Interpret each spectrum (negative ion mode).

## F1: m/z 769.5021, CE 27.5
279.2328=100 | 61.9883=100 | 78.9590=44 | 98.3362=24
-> Ion formula probably C42H74O10P-. Class: Glycerophospholipids.
Peaks:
279.2328 C18H31O2-
78.9590 O3P-

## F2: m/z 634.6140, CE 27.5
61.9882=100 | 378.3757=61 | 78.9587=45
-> Composition C41H80NO3-; not identified further.

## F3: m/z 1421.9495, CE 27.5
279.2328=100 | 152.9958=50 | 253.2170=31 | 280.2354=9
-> Ion formula probably C79H139O17P2-. Class: Glycerophospholipids.
Peaks:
279.2328 C18H31O2-
253.2170 C16H29O2-
